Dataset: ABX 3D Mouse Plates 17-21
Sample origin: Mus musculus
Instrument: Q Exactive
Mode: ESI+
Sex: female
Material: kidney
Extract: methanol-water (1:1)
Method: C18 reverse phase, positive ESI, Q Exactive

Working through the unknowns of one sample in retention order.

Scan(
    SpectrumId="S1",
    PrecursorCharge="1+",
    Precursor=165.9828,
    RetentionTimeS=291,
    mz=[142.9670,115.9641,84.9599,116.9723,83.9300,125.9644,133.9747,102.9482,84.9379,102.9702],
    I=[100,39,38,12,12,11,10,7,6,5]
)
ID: Reads as inorganic or metal-containing ion. (p = 0.80)

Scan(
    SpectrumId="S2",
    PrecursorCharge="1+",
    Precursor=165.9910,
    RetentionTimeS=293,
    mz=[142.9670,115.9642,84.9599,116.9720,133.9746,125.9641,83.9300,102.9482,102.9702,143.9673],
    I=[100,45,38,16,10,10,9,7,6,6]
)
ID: Reads as inorganic or metal-containing ion. (p = 0.80)

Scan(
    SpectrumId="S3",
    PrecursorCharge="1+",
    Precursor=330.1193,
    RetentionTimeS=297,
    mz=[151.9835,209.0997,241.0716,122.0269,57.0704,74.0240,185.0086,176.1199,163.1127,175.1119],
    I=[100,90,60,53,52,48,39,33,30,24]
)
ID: Tentative composition C15H24NO3S2+. (p = 0.64).
Annotated peaks: m/z 57.0704 C4H9+; m/z 74.0240 C2H4NO2+; m/z 122.0269 C3H8NO2S+; m/z 151.9835 C3H6NO2S2+; m/z 163.1127 C11H15O+; m/z 175.1119 C12H15O+; m/z 176.1199 C12H16O+•; m/z 185.0086 C8H9OS2+; m/z 209.0997 C12H17OS+; m/z 241.0716 C12H17OS2+ loss of C3H7NO2

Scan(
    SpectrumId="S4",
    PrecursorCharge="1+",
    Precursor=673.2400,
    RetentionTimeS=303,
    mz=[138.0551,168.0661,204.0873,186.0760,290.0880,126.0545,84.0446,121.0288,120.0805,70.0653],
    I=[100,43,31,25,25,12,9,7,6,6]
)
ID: Tentative formulas, best first: C36H37N2O11+ (score 0.29, explains 92%). Fragments with one fitting formula: 168.0661 C8H10NO3+, 138.0551 C7H8NO2+, 120.0805 C8H10N+, 84.0446 C4H6NO+, 70.0653 C4H8N+.

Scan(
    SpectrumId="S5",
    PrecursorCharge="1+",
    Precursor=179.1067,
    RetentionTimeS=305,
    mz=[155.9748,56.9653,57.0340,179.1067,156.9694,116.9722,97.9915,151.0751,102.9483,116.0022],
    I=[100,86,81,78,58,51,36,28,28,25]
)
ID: Tentative composition C11H15O2+. The call may need more than this one scan. Much of the strong signal is not assigned to this ion.

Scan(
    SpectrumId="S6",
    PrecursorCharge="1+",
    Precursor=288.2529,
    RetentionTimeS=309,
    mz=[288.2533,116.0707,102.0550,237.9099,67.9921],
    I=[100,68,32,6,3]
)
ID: Tentatively 2-(dodecylamino)-3-hydroxybutanoic acid, CCCCCCCCCCCCNC(C(=O)O)C(C)O or a related isomer (C16H33NO3, [M+H]+). (p = 0.57).
Annotated peaks: m/z 102.0550 C4H8NO2+; m/z 116.0707 C5H10NO2+; m/z 288.2533 C16H34NO3+ (precursor)
Candidates for C16H33NO3 [M+H]+, with the chance of each: 2-(dodecylamino)-3-hydroxybutanoic acid, CCCCCCCCCCCCNC(C(=O)O)C(C)O: 57%; CCCCCCCCCCCCCNC(CO)C(=O)O: 4%; other: 39%

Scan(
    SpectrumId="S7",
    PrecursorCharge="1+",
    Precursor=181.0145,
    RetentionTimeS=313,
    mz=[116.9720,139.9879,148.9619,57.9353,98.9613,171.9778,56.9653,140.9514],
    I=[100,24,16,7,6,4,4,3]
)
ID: Reads as inorganic or metal-containing ion. (p = 0.80)

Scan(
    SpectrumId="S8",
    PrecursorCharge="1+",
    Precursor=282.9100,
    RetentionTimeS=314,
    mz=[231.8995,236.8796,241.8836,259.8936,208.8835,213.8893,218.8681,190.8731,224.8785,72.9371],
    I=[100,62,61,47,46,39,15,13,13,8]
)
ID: Reads as inorganic or metal-containing ion. (p = 0.80)
